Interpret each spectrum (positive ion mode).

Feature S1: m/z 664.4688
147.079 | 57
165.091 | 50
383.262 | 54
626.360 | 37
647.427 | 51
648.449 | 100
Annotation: Likely formula C34H62O11 ([M+NH4]+, ion C34H66NO11+). This scan alone may not settle the call. Estimated probability 0.74. Eluted at 6.8 min.
Chance of each structure for C34H62O11 [M+NH4]+: Oxtoxynol-10, CC(C)(C)CC(C)(C)c1ccc(OCCOCCOCCOCCOCCOCCOCCOCCOCCOCCO)cc1, p=42%; CCCCCCCCc1ccc(OCCOCCOCCOCCOCCOCCOCCOCCOCCOCCO)cc1, p=7%; CCCCCC(C)(C)c1ccc(OCCOCCOCCOCCOCCOCCOCCOCCOCCOCCO)cc1, p=3%; none of these, p=48%
Peak assignments: 147.079: C10H11O+; 165.091: C10H13O2+; 383.262: C18H39O8+

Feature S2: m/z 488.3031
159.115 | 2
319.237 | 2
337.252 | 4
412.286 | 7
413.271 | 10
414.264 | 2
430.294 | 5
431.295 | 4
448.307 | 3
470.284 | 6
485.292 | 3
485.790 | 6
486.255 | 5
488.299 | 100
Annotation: [M+Na]+ of C26H43NO6; a weak lead is glycocholic acid, CC(CCC(=O)NCC(=O)O)C1CCC2C3C(O)CC4CC(O)CCC4(C)C3CC(O)C12C or something close to it. Estimated probability 0.56. Eluted at 4.2 min.
Peak assignments: 470.284: C26H41NNaO5+; 488.299: C26H43NNaO6+ precursor

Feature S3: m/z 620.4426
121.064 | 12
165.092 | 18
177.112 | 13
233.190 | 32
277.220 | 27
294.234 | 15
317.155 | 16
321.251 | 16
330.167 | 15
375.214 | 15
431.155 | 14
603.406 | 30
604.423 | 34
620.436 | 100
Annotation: Best ion formula, uncertain: C32H62NO10+. Estimated probability 0.51. Eluted at 6.8 min.
Peak assignments: 121.064: C8H9O+; 165.092: C10H13O2+; 177.112: C8H17O4+; 233.190: C16H25O+; 317.155: C22H21O2+; 603.406: C32H59O10+; 620.436: C32H62NO10+ precursor

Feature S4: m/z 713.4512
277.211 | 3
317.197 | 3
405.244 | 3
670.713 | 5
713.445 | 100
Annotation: Best ion formula, uncertain: C36H66NaO12+. This ion alone may not settle the call. Estimated probability 0.72. Eluted at 6.7 min.
Peak assignments: 277.211: C16H30NaO2+; 713.445: C36H66NaO12+ precursor

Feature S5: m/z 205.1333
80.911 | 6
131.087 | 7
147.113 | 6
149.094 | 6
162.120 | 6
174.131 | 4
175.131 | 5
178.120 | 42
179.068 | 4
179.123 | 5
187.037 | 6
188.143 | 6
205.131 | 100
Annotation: Best ion formula, uncertain: C10H18N2NaO+. This scan alone may not settle the call. Estimated probability 0.89. Eluted at 3.7 min.
Peak assignments: 131.087: C10H11+; 178.120: C9H17NNaO+; 205.131: C10H18N2NaO+ precursor

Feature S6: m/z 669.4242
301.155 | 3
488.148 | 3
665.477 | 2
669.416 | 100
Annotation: The ion is C34H62NaO11+. This ion alone may not settle the call. Eluted at 6.8 min.

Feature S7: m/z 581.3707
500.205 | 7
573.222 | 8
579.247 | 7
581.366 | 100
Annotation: Best ion formula, uncertain: C30H54NaO9+. This scan alone may not settle the call. Eluted at 6.7 min.

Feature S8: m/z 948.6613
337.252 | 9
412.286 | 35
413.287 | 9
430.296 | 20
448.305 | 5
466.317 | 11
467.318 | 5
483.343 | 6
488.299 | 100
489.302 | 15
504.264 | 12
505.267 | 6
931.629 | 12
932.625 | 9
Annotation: Best ion formula, uncertain: C52H90N3O12+. This ion alone may not settle the call. Estimated probability 0.70. Eluted at 4.2 min.
Peak assignments: 931.629: C52H87N2O12+; 932.625: C51H86N3O12+

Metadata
Species: Cyanobacteria
MS platform: maXis
Preparation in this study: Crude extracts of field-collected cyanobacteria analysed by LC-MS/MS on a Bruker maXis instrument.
Sample: material: field-collected marine cyanobacteria crude extract; method: maXis LC-MS/MS
Title: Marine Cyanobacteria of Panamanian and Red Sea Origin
Keywords: cyanobacteria
